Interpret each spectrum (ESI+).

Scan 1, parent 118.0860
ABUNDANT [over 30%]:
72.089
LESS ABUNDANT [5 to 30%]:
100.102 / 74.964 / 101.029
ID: Tentative composition C5H12NO2+. Some main peaks are unassigned, so the spectrum may be mixed. Elutes at 374 s.

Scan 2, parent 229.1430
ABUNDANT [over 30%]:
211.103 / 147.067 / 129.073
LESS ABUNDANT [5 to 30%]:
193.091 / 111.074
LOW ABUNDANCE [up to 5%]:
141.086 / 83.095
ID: Composition C12H21O4+; not identified further. This scan alone may not settle the call. Some main peaks are unassigned, so the spectrum may be mixed. Elutes at 375 s.

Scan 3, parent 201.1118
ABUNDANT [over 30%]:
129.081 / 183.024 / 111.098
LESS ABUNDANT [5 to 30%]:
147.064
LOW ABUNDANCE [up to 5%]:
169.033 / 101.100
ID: Tentative composition C10H17O4+. This scan alone may not settle the call. Some main peaks are unassigned, so the spectrum may be mixed. Elutes at 375 s.

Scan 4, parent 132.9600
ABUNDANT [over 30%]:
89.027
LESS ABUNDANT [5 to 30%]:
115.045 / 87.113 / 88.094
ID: Reads as inorganic or metal-containing ion. This scan alone may not settle the call. Elutes at 375 s.

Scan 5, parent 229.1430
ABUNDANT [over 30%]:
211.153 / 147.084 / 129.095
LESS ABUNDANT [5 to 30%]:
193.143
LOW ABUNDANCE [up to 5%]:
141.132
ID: Tentative composition C12H21O4+. This scan alone may not settle the call. Some main peaks are unassigned, so the spectrum may be mixed. Elutes at 376 s.

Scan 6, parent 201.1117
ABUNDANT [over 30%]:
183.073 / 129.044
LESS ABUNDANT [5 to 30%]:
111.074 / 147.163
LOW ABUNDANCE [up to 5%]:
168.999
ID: Tentative composition C10H17O4+. This scan alone may not settle the call. Some main peaks are unassigned, so the spectrum may be mixed. Elutes at 377 s.

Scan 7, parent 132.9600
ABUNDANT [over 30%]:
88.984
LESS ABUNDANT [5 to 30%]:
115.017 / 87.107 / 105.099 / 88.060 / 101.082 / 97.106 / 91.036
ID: Reads as inorganic or metal-containing ion. This scan alone may not settle the call. Elutes at 377 s.

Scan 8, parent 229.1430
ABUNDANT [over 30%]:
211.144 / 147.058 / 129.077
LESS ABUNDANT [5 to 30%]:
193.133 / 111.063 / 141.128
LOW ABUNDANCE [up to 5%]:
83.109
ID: Tentative composition C12H21O4+. This scan alone may not settle the call. Some main peaks are unassigned, so the spectrum may be mixed. Elutes at 377 s.

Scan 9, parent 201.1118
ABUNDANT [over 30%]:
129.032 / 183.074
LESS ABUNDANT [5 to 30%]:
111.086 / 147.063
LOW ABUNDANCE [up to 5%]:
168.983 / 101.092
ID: Tentative composition C10H17O4+. This scan alone may not settle the call. Some main peaks are unassigned, so the spectrum may be mixed. Elutes at 378 s.

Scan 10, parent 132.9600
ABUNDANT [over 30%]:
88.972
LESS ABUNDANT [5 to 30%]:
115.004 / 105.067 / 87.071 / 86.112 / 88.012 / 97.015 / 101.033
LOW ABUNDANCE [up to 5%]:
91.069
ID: Reads as inorganic or metal-containing ion. This scan alone may not settle the call. Elutes at 378 s.

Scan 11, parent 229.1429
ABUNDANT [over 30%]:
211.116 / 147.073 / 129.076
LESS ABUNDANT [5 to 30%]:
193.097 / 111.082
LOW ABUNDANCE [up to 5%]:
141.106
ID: Composition C12H21O4+; not identified further. This scan alone may not settle the call. Some main peaks are unassigned, so the spectrum may be mixed. Elutes at 379 s.

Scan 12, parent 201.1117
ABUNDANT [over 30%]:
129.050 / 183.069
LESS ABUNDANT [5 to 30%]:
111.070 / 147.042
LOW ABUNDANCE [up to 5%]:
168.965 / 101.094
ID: Tentative composition C10H17O4+. This scan alone may not settle the call. Some main peaks are unassigned, so the spectrum may be mixed. Elutes at 379 s.

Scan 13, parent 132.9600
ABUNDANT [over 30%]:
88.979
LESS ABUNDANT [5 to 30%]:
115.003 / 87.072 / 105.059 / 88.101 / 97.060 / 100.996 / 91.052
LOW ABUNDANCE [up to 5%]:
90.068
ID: Reads as inorganic or metal-containing ion. This scan alone may not settle the call. Elutes at 379 s.

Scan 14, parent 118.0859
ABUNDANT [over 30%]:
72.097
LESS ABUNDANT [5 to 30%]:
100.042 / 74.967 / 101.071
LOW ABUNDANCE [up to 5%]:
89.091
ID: Composition C5H12NO2+; not identified further. Some main peaks are unassigned, so the spectrum may be mixed. Elutes at 379 s.

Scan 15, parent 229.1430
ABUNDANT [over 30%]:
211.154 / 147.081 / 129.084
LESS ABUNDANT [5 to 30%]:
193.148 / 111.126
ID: Tentative composition C12H21O4+. This scan alone may not settle the call. Some main peaks are unassigned, so the spectrum may be mixed. Elutes at 380 s.

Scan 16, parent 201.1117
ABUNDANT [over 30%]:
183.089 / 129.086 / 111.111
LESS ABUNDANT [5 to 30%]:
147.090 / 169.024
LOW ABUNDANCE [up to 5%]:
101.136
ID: Tentative composition C10H17O4+. This scan alone may not settle the call. Some main peaks are unassigned, so the spectrum may be mixed. Elutes at 380 s.

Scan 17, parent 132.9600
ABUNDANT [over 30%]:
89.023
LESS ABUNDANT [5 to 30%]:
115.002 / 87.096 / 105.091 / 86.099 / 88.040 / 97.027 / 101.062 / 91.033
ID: Reads as inorganic or metal-containing ion. This scan alone may not settle the call. Elutes at 380 s.

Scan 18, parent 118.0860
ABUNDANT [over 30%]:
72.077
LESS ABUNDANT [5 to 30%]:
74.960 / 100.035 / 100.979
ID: Composition C5H12NO2+; not identified further. Elutes at 380 s.

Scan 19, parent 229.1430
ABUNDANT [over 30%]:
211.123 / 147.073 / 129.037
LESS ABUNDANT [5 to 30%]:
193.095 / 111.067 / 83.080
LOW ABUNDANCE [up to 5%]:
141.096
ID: Tentative composition C12H21O4+. This scan alone may not settle the call. Some main peaks are unassigned, so the spectrum may be mixed. Elutes at 381 s.

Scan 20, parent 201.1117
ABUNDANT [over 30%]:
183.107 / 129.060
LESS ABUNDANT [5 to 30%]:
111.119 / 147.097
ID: Tentative composition C10H17O4+. This scan alone may not settle the call. Some main peaks are unassigned, so the spectrum may be mixed. Elutes at 381 s.

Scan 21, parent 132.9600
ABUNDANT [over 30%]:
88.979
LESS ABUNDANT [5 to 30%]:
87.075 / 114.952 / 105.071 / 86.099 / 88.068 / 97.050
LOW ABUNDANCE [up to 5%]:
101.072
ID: Reads as inorganic or metal-containing ion. This scan alone may not settle the call. Elutes at 381 s.

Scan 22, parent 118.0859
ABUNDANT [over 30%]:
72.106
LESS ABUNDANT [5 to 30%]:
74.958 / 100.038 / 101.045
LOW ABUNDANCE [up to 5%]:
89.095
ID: Tentative composition C5H12NO2+. Some main peaks are unassigned, so the spectrum may be mixed. Elutes at 381 s.

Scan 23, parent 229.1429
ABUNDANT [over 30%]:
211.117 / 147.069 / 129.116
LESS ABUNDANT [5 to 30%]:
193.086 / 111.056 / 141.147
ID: Composition C12H21O4+; not identified further. This scan alone may not settle the call. Some main peaks are unassigned, so the spectrum may be mixed. Elutes at 382 s.

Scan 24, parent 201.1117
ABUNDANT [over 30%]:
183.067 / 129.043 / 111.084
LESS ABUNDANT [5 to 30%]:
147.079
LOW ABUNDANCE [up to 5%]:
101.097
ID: Tentative composition C10H17O4+. This scan alone may not settle the call. Some main peaks are unassigned, so the spectrum may be mixed. Elutes at 382 s.

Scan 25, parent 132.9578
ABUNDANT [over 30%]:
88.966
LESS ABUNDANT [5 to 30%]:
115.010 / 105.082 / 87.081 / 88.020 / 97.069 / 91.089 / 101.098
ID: Reads as inorganic or metal-containing ion. This scan alone may not settle the call. Elutes at 383 s.

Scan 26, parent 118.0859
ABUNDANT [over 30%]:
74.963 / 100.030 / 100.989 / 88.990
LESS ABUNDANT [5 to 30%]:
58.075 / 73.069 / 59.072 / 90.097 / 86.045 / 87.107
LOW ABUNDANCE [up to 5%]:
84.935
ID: Composition C5H12NO2+; not identified further. This scan alone may not settle the call. Some main peaks are unassigned, so the spectrum may be mixed. Elutes at 383 s.

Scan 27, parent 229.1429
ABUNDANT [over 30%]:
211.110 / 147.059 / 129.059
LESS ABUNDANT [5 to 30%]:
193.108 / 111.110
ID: Tentative composition C12H21O4+. This scan alone may not settle the call. Some main peaks are unassigned, so the spectrum may be mixed. Elutes at 383 s.

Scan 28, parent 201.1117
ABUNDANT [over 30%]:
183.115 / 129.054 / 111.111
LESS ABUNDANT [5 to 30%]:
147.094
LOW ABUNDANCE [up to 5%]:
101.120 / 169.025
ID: Tentative composition C10H17O4+. This scan alone may not settle the call. Some main peaks are unassigned, so the spectrum may be mixed. Elutes at 384 s.

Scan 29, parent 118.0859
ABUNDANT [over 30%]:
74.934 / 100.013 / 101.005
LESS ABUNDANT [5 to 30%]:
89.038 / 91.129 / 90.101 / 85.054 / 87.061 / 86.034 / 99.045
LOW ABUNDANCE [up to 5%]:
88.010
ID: Composition C5H12NO2+; not identified further. This scan alone may not settle the call. Some main peaks are unassigned, so the spectrum may be mixed. Elutes at 384 s.

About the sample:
Source: Homo sapiens
MS platform: LTQ Orbitrap Velos (Thermo Scientific)
Sample metadata: material: maternal plasma
Study: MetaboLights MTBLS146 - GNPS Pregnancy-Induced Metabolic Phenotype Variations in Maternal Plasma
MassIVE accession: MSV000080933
